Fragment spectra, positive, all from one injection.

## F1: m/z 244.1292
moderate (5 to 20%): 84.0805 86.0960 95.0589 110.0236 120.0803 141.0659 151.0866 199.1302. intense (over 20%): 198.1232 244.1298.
Ion formula probably C10H18N3O4+. This scan alone may not settle the call. Eluted at 1.1 min.

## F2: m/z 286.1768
faint (up to 5%): 182.0952 271.1242. moderate (5 to 20%): 112.0867 [C5H10N3+ (C8H14O4 lost)] 118.0839 130.0857 [C6H12NO2+ (C7H12N2O2 lost)] 171.0744 229.0998. intense (over 20%): 116.0704 [C5H10NO2+ (C8H14N2O2 lost)] 143.1171 187.1086 [C8H15N2O3+ (C5H9NO lost)].
Ion formula probably C13H24N3O4+. (p = 0.59). Eluted at 1.2 min.
Ranked candidates for C13H23N3O4 [M+H]+: Val-Ala-Pro, CC(NC(=O)C(N)C(C)C)C(=O)N1CCCC1C(=O)O 21%; CC(C)CC(N)C(=O)NCC(=O)N1CCCC1C(=O)O 9%; Gly-Leu-Pro, CC(C)CC(NC(=O)CN)C(=O)N1CCCC1C(=O)O 9%; Gly-Ile-Pro, CCC(C)C(NC(=O)CN)C(=O)N1CCCC1C(=O)O 7%; Ala-Val-Pro, CC(N)C(=O)NC(C(=O)N1CCCC1C(=O)O)C(C)C 5%; something else 49%

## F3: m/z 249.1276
moderate (5 to 20%): 158.1096 185.9291. intense (over 20%): 84.0442 [C4H6NO+ (C6H15NO2S lost)] 84.0817 [C5H10N+ (C5H11NO3S lost)] 102.0572 104.0534 [C4H10NS+ (C6H11NO3 lost)] 110.0692 133.0320 [C5H9O2S+ (C5H12N2O lost)] 150.0589 [C5H12NO2S+ (C5H9NO lost)] 167.0902.
[M+H]+ of C10H20N2O3S; a weak lead is CSCCC(NC(=O)C(N)C(C)C)C(=O)O or something close to it. This scan alone may not settle the call. (p = 0.54). Eluted at 1.2 min.
Ranked candidates for C10H20N2O3S [M+H]+: 2-(butan-2-ylcarbamoylamino)-4-methylsulfanylbutanoic acid, CCC(C)NC(=O)NC(CCSC)C(=O)O 12%; CSCCC(NC(=O)C(N)C(C)C)C(=O)O 7%; CSCCC(NC(=O)NCC(C)C)C(=O)O 6%; CSCCC(NC(=O)C(C)C(C)N)C(=O)O 3%; something else 72%

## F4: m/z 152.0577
moderate (5 to 20%): 80.9910 96.0806 112.0991 119.0335 125.0980 127.0867 150.0990. intense (over 20%): 110.0358 [C4H4N3O+ (CH2N2 lost)] 135.0296 [C5H3N4O+ (NH3 lost)] 152.0569 [C5H6N5O+ (precursor)].
The ion is C5H6N5O+. This scan alone may not settle the call. (p = 0.93). Eluted at 1.2 min.

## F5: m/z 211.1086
moderate (5 to 20%): 91.0515 94.0697 98.0595 [C5H8NO+ (C5H7NO2 lost)] 114.0547 [C5H8NO2+ (C5H7NO lost)] 137.1072 [C8H13N2+ (C2H2O3 lost)] 176.9826. intense (over 20%): 86.0599 [C4H8NO+ (C6H7NO2 lost)] 121.0647 [C8H9O+ (C2H6N2O2 lost)] 122.0686 211.1079 [C10H15N2O3+ (precursor)].
C10H15N2O3+; most likely C10H14N2O3 as [M+H]+. No structure assigned. This scan alone may not settle the call. (p = 0.74). Eluted at 1.2 min.

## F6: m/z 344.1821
moderate (5 to 20%): 86.0963 [C5H12N+] 213.0889 [C9H13N2O4+ (C6H13NO2 lost)] 229.1188 [C10H17N2O4+ (C5H9NO2 lost)] 234.0738 [C7H12N3O6+ (C8H14 lost)]. intense (over 20%): 102.0538 116.0712 [C5H10NO2+] 186.1093 201.1224 227.1038 [C10H15N2O4+ (C5H11NO2 lost)] 230.1141 [C9H16N3O4+ (C6H10O2 lost)].
C15H26N3O6+; most likely C15H25N3O6 as [M+H]+. No structure assigned. (p = 0.77). Eluted at 1.2 min.
Ranked candidates for C15H25N3O6 [M+H]+: Val-Glu-Pro, CC(C)C(N)C(=O)NC(CCC(=O)O)C(=O)N1CCCC1C(=O)O 10%; Glu-Val-Pro, CC(C)C(NC(=O)C(N)CCC(=O)O)C(=O)N1CCCC1C(=O)O 10%; Asp-Leu-Pro, CC(C)CC(NC(=O)C(N)CC(=O)O)C(=O)N1CCCC1C(=O)O 9%; Asp-Ile-Pro, CCC(C)C(NC(=O)C(N)CC(=O)O)C(=O)N1CCCC1C(=O)O 8%; something else 63%

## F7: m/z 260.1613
moderate (5 to 20%): 83.0604 [C4H7N2+ (C7H15NO4 lost)] 107.0477 129.0657 [C5H9N2O2+ (C6H13NO2 lost)] 170.1180 [C9H16NO2+ (C2H6N2O2 lost)] 198.1324. intense (over 20%): 84.0447 [C4H6NO+ (C7H16N2O3 lost)] 86.0959 [C5H12N+ (C6H10N2O4 lost)] 132.1017 [C6H14NO2+ (C5H8N2O2 lost)] 197.1326 242.1512 [C11H20N3O3+ (H2O lost)].
[M+H]+ of C11H21N3O4; a weak lead is Gln-Leu, CC(C)CC(NC(=O)C(N)CCC(N)=O)C(=O)O or something close to it. Likely class: Carboxylic acids and derivatives. (p = 0.51). Eluted at 1.2 min.
Ranked candidates for C11H21N3O4 [M+H]+: Gln-Leu, CC(C)CC(NC(=O)C(N)CCC(N)=O)C(=O)O 51%; Gln-Ile, CCC(C)C(NC(=O)C(N)CCC(N)=O)C(=O)O 5%; something else 44%

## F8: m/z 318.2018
moderate (5 to 20%): 84.0797 129.1010 130.0504 [C5H8NO3+ (C9H20N2O2 lost)] 139.0867 [C7H11N2O+ (C7H17NO4 lost)] 186.1729 219.1331. intense (over 20%): 86.0969 [C5H12N+] 116.0719 [C5H10NO2+] 173.1295 [C8H17N2O2+ (C6H11NO3 lost)] 185.1656 [C10H21N2O+ (C4H7NO4 lost)].
Ion formula probably C14H28N3O5+. (p = 0.54). Eluted at 1.2 min.
Ranked candidates for C14H27N3O5 [M+H]+: Val-Leu-Ser, CC(C)CC(NC(=O)C(N)C(C)C)C(=O)NC(CO)C(=O)O 16%; Leu-Val-Ser, CC(C)CC(N)C(=O)NC(C(=O)NC(CO)C(=O)O)C(C)C 5%; Ser-Leu-Val, CC(C)CC(NC(=O)C(N)CO)C(=O)NC(C(=O)O)C(C)C 5%; Ser-Ile-Val, CCC(C)C(NC(=O)C(N)CO)C(=O)NC(C(=O)O)C(C)C 4%; Val-Ile-Ser, CCC(C)C(NC(=O)C(N)C(C)C)C(=O)NC(CO)C(=O)O 4%; something else 66%

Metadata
Species: Prevotella denticola
MS platform: maXis
Method: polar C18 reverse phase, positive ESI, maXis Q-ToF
Material: bacterial culture
Extract: methanol
Medium: fecal culture medium with bile salts
Strain: Prevotella denticola F0289, Oral Taxon 291
Time: 72 h anaerobic incubation
Title: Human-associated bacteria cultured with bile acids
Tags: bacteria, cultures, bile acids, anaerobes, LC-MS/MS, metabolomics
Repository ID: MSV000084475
